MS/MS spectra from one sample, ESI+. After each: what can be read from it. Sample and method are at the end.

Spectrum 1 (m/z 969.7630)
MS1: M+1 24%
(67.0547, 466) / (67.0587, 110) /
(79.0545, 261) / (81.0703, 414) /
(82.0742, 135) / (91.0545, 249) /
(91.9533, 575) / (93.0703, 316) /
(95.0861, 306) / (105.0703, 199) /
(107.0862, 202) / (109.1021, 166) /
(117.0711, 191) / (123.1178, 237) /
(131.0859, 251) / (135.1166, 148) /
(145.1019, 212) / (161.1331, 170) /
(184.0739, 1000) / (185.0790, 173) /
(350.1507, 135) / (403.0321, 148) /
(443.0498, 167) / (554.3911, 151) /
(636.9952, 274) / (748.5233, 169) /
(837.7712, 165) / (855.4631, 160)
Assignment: Small ions: 161.1331 C12H17+, 145.1019 C11H13+, 131.0859 C10H11+, 123.1178 C9H15+, 117.0711 C9H9+, 109.1021 C8H13+, 107.0862 C8H11+, 105.0703 C8H9+, 95.0861 C7H11+, 93.0703 C7H9+, 91.0545 C7H7+, 81.0703 C6H9+, 79.0545 C6H7+, 67.0547 C5H7+. Often a marker: 91.0545 (benzyl or tropylium); isomers are possible. Formula: undetermined. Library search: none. Retention time: 18.5 min. CE 27.5.

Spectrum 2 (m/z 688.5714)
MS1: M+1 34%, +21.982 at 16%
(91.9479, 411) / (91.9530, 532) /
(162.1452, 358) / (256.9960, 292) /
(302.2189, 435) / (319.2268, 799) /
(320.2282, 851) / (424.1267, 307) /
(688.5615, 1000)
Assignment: Tentative composition C45H76NaO3+. The selected precursor is its M+1 isotope peak. Retention time: 18.5 min. CE 27.5.

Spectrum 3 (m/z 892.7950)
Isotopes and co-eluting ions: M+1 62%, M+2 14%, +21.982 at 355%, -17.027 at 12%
(67.0545, 747) (C5H7+) / (69.0702, 413) (C5H9+) /
(81.0702, 824) (C6H9+) / (91.9485, 764) /
(91.9546, 1000) / (93.0702, 364) (C7H9+) /
(95.0857, 621) (C7H11+) / (97.1016, 395) (C7H13+) /
(107.0857, 457) (C8H11+) / (121.1029, 487) /
(133.1018, 397) (C10H13+) / (147.1178, 454) (C11H15+) /
(665.3668, 456) / (779.4595, 520) /
(817.6072, 433)
Assignment: Tentative composition C55H106NO7+. This spectrum alone may not be enough to confirm it. (p = 0.72). Retention time: 18.6 min. CE 27.5.

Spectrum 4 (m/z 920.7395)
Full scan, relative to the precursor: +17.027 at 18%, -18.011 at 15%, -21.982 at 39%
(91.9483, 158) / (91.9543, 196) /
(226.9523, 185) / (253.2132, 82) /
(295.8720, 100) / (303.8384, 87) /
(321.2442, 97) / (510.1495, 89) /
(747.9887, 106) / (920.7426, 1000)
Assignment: Composition C57H100NaO7+; not identified further. The selected precursor is its M+1 isotope peak. Retention time: 18.5 min. CE 27.5.

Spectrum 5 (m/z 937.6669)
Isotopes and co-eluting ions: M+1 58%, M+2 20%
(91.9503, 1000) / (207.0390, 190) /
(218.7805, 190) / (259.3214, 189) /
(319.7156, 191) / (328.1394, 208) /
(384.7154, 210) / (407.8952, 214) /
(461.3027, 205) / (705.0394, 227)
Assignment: Composition C59H94KO6+; not identified further. This ion alone may not settle the call. Much of the strong signal is not assigned to this ion. Retention time: 18.6 min. CE 27.5.

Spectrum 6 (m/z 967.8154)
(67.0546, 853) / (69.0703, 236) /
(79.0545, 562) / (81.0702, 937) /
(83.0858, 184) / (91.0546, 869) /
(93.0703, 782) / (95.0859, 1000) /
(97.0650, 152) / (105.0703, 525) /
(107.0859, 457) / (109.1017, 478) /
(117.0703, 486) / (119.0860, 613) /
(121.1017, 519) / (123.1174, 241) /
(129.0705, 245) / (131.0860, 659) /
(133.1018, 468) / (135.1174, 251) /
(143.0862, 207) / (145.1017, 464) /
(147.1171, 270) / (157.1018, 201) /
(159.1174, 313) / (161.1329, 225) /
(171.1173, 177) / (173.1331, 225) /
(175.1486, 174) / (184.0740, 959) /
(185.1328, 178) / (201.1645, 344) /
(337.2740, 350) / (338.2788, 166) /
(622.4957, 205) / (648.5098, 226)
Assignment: Small ions: 173.1331 C13H17+, 171.1173 C13H15+, 161.1329 C12H17+, 159.1174 C12H15+, 157.1018 C12H13+, 147.1171 C11H15+, 145.1017 C11H13+, 143.0862 C11H11+, 135.1174 C10H15+, 133.1018 C10H13+, 131.0860 C10H11+, 129.0705 C10H9+, 123.1174 C9H15+, 121.1017 C9H13+, 119.0860 C9H11+, 117.0703 C9H9+, 109.1017 C8H13+, 107.0859 C8H11+, 105.0703 C8H9+, 95.0859 C7H11+, 93.0703 C7H9+, 91.0546 C7H7+, 83.0858 C6H11+, 81.0702 C6H9+, 79.0545 C6H7+, 69.0703 C5H9+, 67.0546 C5H7+. Often a marker: 91.0546 (benzyl or tropylium); isomers are possible. Formula: undetermined. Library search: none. The spectrum may be mixed. Retention time: 18.5 min. CE 27.5.

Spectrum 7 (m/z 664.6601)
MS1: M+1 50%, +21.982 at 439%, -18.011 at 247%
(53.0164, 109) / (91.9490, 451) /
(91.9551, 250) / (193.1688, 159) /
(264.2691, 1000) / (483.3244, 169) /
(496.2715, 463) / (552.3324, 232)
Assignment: Likely formula C43H85NO3 ([M+H]+, ion C43H86NO3+). Much of the strong signal is not assigned to this ion. Retention time: 18.5 min. CE 27.5.

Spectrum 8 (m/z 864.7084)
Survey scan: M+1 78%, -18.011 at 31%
(67.0545, 359) (C5H7+) / (81.0702, 413) (C6H9+) /
(91.9529, 1000) / (93.0704, 261) (C7H9+) /
(95.0862, 315) (C7H11+) / (109.1018, 231) (C8H13+) /
(149.1331, 214) (C11H17+) / (232.9379, 246) /
(355.2128, 254) (C19H31O6+) / (469.0840, 249)
Assignment: Composition C55H94NO6+; not identified further. Class: Glycerolipids. This scan alone may not settle the call. (p = 0.98). Retention time: 18.5 min. CE 27.5.

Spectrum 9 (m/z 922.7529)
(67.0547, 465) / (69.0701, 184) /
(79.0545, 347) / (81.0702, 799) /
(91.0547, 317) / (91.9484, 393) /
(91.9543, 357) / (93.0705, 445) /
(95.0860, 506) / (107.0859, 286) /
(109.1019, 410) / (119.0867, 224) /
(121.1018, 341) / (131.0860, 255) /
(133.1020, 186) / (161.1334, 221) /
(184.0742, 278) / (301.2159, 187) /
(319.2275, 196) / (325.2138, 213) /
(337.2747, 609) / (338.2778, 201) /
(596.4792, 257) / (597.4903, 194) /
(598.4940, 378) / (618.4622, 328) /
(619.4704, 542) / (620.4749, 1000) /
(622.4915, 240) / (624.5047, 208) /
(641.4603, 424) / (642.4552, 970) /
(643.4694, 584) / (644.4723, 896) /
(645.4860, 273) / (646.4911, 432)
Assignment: Tentative composition C57H102NaO7+. The spectrum may be mixed. Retention time: 18.5 min. CE 27.5.

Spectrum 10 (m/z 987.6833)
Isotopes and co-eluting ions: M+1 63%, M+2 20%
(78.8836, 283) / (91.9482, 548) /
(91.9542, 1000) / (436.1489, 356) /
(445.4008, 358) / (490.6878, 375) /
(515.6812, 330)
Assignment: Tentative composition C63H96KO6+. This ion alone may not settle the call. Much of the strong signal is not assigned to this ion. Retention time: 18.5 min. CE 27.5.

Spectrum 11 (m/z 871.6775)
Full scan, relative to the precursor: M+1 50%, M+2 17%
(67.0547, 79) (C5H7+) / (69.0700, 60) (C5H9+) /
(71.0859, 63) (C5H11+) / (78.9758, 50) /
(81.0702, 104) (C6H9+) / (83.0858, 86) (C6H11+) /
(91.9493, 215) / (95.0859, 148) (C7H11+) /
(96.8536, 70) / (109.1018, 58) (C8H13+) /
(121.1017, 126) (C9H13+) / (135.1175, 98) (C10H15+) /
(154.9042, 55) / (161.1336, 70) (C12H17+) /
(177.2245, 52) / (179.1438, 103) (C12H19O+) /
(184.0747, 61) (C9H12O4+•) / (277.2178, 107) (C18H29O2+) /
(279.0697, 71) / (321.2393, 71) (C18H34NaO3+) /
(429.7580, 67) / (457.3139, 59) (C32H41O2+) /
(569.4537, 81) (C35H62NaO4+) / (571.4742, 175) /
(577.5191, 128) / (593.4542, 198) /
(615.4962, 131) / (871.6816, 1000) (precursor)
Assignment: Composition C55H92NaO6+; not identified further. Class: Glycerolipids. This scan alone may not settle the call. (p = 0.95). Retention time: 18.6 min. CE 27.5.

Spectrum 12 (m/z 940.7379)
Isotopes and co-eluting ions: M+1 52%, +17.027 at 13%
(72.8991, 180) / (79.0546, 180) (C6H7+) /
(81.0702, 517) (C6H9+) / (91.0546, 264) (C7H7+) /
(91.9514, 1000) / (95.0858, 352) (C7H11+) /
(105.0693, 201) (C8H9+) / (117.0708, 245) (C9H9+) /
(121.1017, 299) (C9H13+) / (131.0860, 224) (C10H11+) /
(562.8307, 188) / (595.4718, 196) (C39H63O4+)
Assignment: Composition C61H98NO6+; not identified further. Class: Glycerolipids. (p = 0.98). Retention time: 18.6 min. CE 27.5.

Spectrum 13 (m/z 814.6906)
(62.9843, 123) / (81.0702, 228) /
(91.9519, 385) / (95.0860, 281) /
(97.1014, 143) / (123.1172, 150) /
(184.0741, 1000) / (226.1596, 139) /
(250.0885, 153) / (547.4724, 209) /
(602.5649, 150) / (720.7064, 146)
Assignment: Small ions: 123.1172 C9H15+, 97.1014 C7H13+, 95.0860 C7H11+, 81.0702 C6H9+. Formula: undetermined. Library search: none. Retention time: 18.6 min. CE 27.5.

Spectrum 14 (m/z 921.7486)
(67.0546, 350) (C5H7+) / (69.0701, 137) (C5H9+) /
(79.0547, 195) (C6H7+) / (81.0703, 535) (C6H9+) /
(83.0860, 126) (C6H11+) / (91.0547, 262) (C7H7+) /
(91.9507, 313) / (93.0703, 354) (C7H9+) /
(95.0859, 421) (C7H11+) / (105.0704, 184) (C8H9+) /
(107.0861, 233) (C8H11+) / (109.1018, 175) (C8H13+) /
(119.0863, 222) (C9H11+) / (121.1020, 259) (C9H13+) /
(123.1178, 123) (C9H15+) / (131.0862, 113) (C10H11+) /
(133.1019, 129) (C10H13+) / (135.1176, 124) (C10H15+) /
(147.1179, 143) (C11H15+) / (161.1334, 102) (C12H17+) /
(163.1488, 161) (C12H19+) / (301.2154, 123) /
(319.2263, 202) / (325.2145, 182) (C20H30NaO2+) /
(337.2761, 415) (C21H37O3+) / (595.4714, 127) /
(597.4916, 347) / (617.4545, 524) /
(619.4725, 765) (C39H64NaO4+) / (621.4863, 140) (C39H66NaO4+) /
(623.5056, 100) / (637.4822, 160) (C39H66NaO5+) /
(639.5010, 145) / (641.4492, 771) /
(643.4726, 1000) / (645.4915, 361)
Assignment: Tentative composition C57H102NaO7+. Class: Glycerolipids. This scan alone may not settle the call. (p = 0.78) The spectrum may be mixed. Retention time: 18.5 min. CE 27.5.

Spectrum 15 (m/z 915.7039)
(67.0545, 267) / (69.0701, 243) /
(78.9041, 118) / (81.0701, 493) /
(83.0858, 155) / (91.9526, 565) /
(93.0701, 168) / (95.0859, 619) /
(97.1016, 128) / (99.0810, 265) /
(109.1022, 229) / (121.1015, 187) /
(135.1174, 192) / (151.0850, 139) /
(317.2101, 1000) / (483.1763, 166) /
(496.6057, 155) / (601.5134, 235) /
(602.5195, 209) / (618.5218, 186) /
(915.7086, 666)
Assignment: Small ions: 135.1174 C10H15+, 121.1015 C9H13+, 109.1022 C8H13+, 97.1016 C7H13+, 95.0859 C7H11+, 93.0701 C7H9+, 83.0858 C6H11+, 81.0701 C6H9+, 69.0701 C5H9+, 67.0545 C5H7+. Formula: undetermined. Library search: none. The spectrum may be mixed. Retention time: 18.6 min. CE 27.5.

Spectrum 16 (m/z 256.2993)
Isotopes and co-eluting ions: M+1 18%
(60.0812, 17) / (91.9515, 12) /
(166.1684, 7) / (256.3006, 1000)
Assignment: Composition C17H38N+; not identified further. Retention time: 18.6 min. CE 27.5.

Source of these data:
Organism: Mus musculus
Instrument: Thermo Q Exactive Orbitrap
Run details: treatment: dimethyl fumarate; material: blood plasma; medium: control diet; diet: ctrl; sample source: Plasma; chromatography: Reversed phase; Thermo Acclaim C30 (150 x 2.1mm,3um)
Title: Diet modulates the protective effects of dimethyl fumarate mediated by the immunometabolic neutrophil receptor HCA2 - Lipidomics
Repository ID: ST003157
